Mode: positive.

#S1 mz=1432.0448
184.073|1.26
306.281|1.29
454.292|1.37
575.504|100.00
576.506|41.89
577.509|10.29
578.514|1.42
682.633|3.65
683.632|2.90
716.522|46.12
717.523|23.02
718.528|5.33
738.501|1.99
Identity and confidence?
Ion formula C78H149N2O16P2+; adduct and structure open. This ion alone may not settle the call. Much of the strong signal is not assigned to this ion. Retention 445 s.

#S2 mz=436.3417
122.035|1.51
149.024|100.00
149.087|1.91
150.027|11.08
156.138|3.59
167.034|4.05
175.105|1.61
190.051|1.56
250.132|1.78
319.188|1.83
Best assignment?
Ion C26H46NO4+, likely [M+NH4]+ of C26H42O4; structure open. Likely class: Benzene and substituted derivatives. Retention 505 s.
Possible structures for C26H42O4 [M+NH4]+ (probability): 0.10 Dinonyl phthalate, CCCCCCCCCOC(=O)c1ccccc1C(=O)OCCCCCCCCC; 0.03 dinonan-2-yl benzene-1,3-dicarboxylate, CCCCCCCC(C)OC(=O)c1cccc(C(=O)OC(C)CCCCCCC)c1; 0.03 Di(2,6-dimethyl-4-heptyl) phthalate, CC(C)CC(CC(C)C)OC(=O)c1ccccc1C(=O)OC(CC(C)C)CC(C)C; 0.84 something else
Assigned peaks: m/z 167.034 C8H7O4+; m/z 149.024 C8H5O3+

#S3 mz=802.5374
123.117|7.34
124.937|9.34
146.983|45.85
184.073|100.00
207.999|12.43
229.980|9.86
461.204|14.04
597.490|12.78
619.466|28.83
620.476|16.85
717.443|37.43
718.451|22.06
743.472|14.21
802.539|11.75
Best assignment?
Ion C46H77NO8P+, likely [M+H]+ of C46H76NO8P; structure open. Likely class: Glycerophospholipids. Retention 431 s.
Assigned peaks: m/z 802.539 precursor; m/z 743.472 C43H68O8P+ loss of C3H9N; m/z 718.451 C40H65NO8P+ loss of C6H12; m/z 717.443 C40H64NO8P+•; m/z 184.073 C5H15NO4P+; m/z 123.117 C9H15+

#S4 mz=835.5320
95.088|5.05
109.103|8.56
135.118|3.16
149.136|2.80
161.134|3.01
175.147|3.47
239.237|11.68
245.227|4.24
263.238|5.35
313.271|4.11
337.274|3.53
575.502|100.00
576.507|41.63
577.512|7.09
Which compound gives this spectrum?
A weak lead: PI 34:2, C43H79O13P, [M+H]+. Retention 498 s.
Assigned peaks: m/z 575.502 C37H67O4+; m/z 263.238 C18H31O+; m/z 245.227 C18H29+; m/z 239.237 C16H31O+

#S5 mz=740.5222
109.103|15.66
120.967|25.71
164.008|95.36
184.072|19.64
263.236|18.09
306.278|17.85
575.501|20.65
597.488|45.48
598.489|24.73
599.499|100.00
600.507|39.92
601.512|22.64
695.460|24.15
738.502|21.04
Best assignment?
Tentative composition C41H75NO8P+. Likely class: Glycerophospholipids. Retention 439 s.
Assigned peaks: m/z 263.236 C18H31O+

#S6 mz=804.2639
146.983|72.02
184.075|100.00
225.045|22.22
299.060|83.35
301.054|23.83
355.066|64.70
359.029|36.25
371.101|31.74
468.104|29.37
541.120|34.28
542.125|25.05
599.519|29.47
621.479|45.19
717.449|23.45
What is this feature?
Likely siloxane background ion. A better scan would help confirm this. Retention 540 s.

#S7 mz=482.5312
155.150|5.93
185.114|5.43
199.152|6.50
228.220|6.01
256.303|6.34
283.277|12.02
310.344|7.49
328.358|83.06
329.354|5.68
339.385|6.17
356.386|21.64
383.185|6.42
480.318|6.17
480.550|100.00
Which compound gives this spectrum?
Ion formula C32H68NO+; adduct and structure open. A better scan would help confirm this. Retention 539 s.

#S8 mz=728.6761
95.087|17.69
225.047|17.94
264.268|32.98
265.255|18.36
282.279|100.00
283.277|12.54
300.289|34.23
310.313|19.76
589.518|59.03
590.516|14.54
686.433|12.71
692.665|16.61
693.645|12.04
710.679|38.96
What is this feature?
A weak lead: Cer 44:0;O5, C44H89NO6, [M+H]+. Retention 572 s.

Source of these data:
MS platform: maXis
Run type: blank
Method: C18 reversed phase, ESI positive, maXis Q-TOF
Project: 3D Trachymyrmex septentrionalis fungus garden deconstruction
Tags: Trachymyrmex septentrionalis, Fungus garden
